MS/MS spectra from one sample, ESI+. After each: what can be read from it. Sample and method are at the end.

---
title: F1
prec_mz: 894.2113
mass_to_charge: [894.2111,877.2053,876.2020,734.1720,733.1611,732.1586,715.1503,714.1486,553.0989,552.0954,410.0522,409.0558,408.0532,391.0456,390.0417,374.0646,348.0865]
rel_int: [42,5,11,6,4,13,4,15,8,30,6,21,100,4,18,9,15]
Neutral losses: H2O to 876.2020, C6H10O5 to 732.1586, C6H12O6 to 714.1486. No formula scored well. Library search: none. It comes off at 3.4 min.

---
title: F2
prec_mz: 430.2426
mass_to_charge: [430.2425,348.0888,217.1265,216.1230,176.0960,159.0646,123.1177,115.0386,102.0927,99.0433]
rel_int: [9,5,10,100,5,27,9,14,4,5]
annotation: ["precursor",null,null,"C10H18NO4+",null,"C7H11O4+","C9H15+","C5H7O3+",null,"C5H7O2+"]
Ion formula probably C21H36NO8+. A better scan would help confirm this. It comes off at 3.4 min.

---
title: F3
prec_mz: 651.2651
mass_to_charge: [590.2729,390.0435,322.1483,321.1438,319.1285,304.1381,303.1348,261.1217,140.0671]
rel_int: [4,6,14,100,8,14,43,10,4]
annotation: [null,null,null,"C16H21N2O5+","C16H19N2O5+",null,"C16H19N2O4+",null,null]
Ion formula probably C33H39N4O10+. It comes off at 3.4 min.

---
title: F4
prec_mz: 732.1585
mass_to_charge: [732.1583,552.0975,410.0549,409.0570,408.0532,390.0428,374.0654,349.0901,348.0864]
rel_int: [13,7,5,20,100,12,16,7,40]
Neutral losses: C12H20O10 to 408.0532. Ranked ion formulas (unconfirmed): C27H35NNaO21+ (100% of fragment height). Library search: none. It comes off at 3.4 min.

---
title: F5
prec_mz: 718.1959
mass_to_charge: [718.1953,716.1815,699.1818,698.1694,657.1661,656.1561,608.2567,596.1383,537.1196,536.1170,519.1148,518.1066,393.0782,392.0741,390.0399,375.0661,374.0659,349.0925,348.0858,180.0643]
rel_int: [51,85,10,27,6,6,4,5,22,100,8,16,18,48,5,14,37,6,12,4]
Ranked ion formulas (unconfirmed): C33H36NO17+ (92% of fragment height). Under C33H36NO17+: fragment formulas: 596.1383 C29H26NO13+, 536.1170 C27H22NO11+, 519.1148 C24H23O13+, 374.0659 C21H12NO6+, 349.0925 C17H17O8+, 348.0858 C20H14NO5+. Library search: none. It comes off at 3.4 min.

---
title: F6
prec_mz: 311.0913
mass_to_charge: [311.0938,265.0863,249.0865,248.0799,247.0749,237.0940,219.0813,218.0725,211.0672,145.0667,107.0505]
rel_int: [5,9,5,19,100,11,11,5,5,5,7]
annotation: ["precursor","C17H13O3+ (loss of CH2O2)",null,null,"C17H11O2+ (loss of CH2O2 + H2O)",null,"C16H11O+ (loss of C2H4O4)",null,null,null,null]
The ion is C18H15O5+. A better scan would help confirm this. It comes off at 3.4 min.

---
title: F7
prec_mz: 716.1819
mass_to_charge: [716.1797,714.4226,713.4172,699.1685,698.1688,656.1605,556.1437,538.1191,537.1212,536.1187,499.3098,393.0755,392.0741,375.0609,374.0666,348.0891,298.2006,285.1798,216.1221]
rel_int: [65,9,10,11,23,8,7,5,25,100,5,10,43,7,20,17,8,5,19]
Neutral losses: C6H12O6 to 536.1187. Ranked ion formulas (unconfirmed): C33H34NO17+ (77% of fragment height). Under C33H34NO17+: assigned ions: 698.1688 C33H32NO16+, 656.1605 C31H30NO15+, 556.1437 C27H26NO12+, 538.1191 C23H24NO14+, 536.1187 C27H22NO11+, 374.0666 C21H12NO6+, 216.1221 C10H18NO4+. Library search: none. It comes off at 3.5 min.

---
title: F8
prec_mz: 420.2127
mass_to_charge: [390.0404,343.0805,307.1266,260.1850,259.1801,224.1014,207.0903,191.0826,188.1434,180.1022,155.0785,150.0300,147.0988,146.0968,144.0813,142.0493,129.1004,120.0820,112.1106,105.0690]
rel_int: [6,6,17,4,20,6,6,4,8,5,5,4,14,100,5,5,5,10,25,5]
Low-mass fragments fit 146.0968 C10H12N+, 142.0493 C6H8NO3+. No formula scored well. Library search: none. It comes off at 3.5 min.

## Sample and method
Species: Mus musculus
Instrument: impact
Study design: Mouse caecum tissue extracts were profiled by untargeted LC-MS/MS to study metabolites linked to intestinal FXR agonism and colon cancer. Runs include healthy caecum samples, colorectal cancer samples, solvent blanks, wash runs and standard mixes.
Run details: material: caecum tissue; health: healthy; extract: methanol-water (1:1); method: C18 RP-UHPLC, Bruker Maxis Impact, positive ESI
Data set: SEED Grants - Intestinal FXR agonism protects against colon cancer via secondary metabolites communication
